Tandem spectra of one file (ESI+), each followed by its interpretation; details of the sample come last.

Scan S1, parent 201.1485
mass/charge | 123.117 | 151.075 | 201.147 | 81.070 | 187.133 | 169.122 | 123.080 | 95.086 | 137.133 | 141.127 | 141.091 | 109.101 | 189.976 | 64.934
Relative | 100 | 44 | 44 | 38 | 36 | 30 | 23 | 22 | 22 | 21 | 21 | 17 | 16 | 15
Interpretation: Likely formula C11H20O3 ([M+H]+, ion C11H21O3+). tR 25.3 min.
Peaks:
m/z 81.070 C6H9+ loss of C5H12O3
m/z 95.086 C7H11+ loss of C4H10O3
m/z 109.101 C8H13+ loss of C3H8O3
m/z 123.080 C8H11O+ loss of C3H10O2
m/z 123.117 C9H15+ loss of C2H6O3
m/z 137.133 C10H17+ loss of CH2O2 + H2O
m/z 141.091 C8H13O2+ loss of C3H8O
m/z 141.127 C9H17O+ loss of C2H4O2
m/z 169.122 C10H17O2+ loss of CH4O
m/z 187.133 C10H19O3+ loss of CH2
m/z 201.147 precursor

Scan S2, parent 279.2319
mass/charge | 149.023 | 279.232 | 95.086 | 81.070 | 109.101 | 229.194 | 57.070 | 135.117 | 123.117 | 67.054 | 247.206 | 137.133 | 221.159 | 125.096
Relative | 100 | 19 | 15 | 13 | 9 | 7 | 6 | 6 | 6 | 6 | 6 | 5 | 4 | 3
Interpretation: The ion is C18H31O2+. Some main peaks are unassigned, so the spectrum may be mixed. tR 25.4 min.

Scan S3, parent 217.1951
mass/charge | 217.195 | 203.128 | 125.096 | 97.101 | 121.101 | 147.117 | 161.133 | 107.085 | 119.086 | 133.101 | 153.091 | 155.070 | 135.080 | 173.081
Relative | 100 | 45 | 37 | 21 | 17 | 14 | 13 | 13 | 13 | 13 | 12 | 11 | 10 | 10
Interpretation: The ion is C16H25+. tR 25.4 min.
Peaks:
m/z 97.101 C7H13+ loss of C9H12
m/z 107.085 C8H11+ loss of C8H14
m/z 119.086 C9H11+ loss of C7H14
m/z 121.101 C9H13+ loss of C7H12
m/z 133.101 C10H13+ loss of C6H12
m/z 147.117 C11H15+ loss of C5H10
m/z 161.133 C12H17+ loss of C4H8
m/z 217.195 precursor

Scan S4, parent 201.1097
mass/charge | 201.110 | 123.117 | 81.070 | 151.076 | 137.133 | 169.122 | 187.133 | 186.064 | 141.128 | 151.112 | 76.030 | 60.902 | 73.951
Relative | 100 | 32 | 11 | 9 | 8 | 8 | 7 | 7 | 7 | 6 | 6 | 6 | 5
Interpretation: Best ion formula, uncertain: C8H18NaO4+. This spectrum alone may not be enough to confirm it. tR 25.5 min.

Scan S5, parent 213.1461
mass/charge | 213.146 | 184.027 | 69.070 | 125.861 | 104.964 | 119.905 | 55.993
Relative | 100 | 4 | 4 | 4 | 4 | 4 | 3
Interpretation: The ion is C10H22NaO3+. This ion alone may not settle the call. tR 25.5 min.

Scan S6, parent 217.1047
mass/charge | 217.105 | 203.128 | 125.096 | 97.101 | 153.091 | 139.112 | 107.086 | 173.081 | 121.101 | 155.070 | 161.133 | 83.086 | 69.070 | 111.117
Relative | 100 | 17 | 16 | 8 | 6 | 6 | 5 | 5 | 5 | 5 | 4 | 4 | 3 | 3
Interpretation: Low-mass fragments fit 173.081 C8H13O4+, 107.086 C8H11+. tR 25.5 min.

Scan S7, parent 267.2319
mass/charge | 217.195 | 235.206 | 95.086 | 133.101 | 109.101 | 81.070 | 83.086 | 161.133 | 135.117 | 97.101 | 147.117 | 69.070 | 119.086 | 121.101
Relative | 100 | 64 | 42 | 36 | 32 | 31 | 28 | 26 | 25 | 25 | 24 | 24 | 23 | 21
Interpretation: Tentatively the lipid FA 16:1;O methyl ester (C17H32O3, [M+H-H2O]+). tR 25.5 min.
Peaks:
m/z 69.070 C5H9+ loss of C12H22O2
m/z 81.070 C6H9+ loss of C11H22O2
m/z 83.086 C6H11+ loss of C11H20O2
m/z 95.086 C7H11+ loss of C10H20O2
m/z 97.101 C7H13+ loss of C10H18O2
m/z 109.101 C8H13+ loss of C9H18O2
m/z 119.086 C9H11+ loss of C8H20O2
m/z 121.101 C9H13+ loss of C8H18O2
m/z 133.101 C10H13+ loss of C7H18O2
m/z 135.117 C10H15+ loss of C7H16O2
m/z 217.195 C16H25+ loss of CH6O2
m/z 235.206 C16H27O+ loss of CH4O

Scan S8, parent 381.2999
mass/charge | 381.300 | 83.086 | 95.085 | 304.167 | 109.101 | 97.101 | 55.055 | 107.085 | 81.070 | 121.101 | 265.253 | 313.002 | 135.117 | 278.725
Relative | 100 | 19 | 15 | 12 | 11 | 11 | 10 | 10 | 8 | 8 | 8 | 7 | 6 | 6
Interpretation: The ion is C23H41O4+. This scan alone may not settle the call. tR 25.5 min.
Peaks:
m/z 55.055 C4H7+
m/z 81.070 C6H9+
m/z 83.086 C6H11+
m/z 95.085 C7H11+
m/z 97.101 C7H13+
m/z 107.085 C8H11+
m/z 109.101 C8H13+
m/z 121.101 C9H13+
m/z 135.117 C10H15+
m/z 265.253 C18H33O+ loss of C5H8O3
m/z 381.300 precursor

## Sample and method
Listed for the study as a whole: Synechococcus, environmental samples
MS platform: Q Exactive HF
Preparation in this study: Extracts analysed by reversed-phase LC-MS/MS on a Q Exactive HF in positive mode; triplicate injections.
Method: positive mode LC-MS/MS, Q Exactive HF
Dataset: DOM Interlab-LCMS 2021 - Lab24
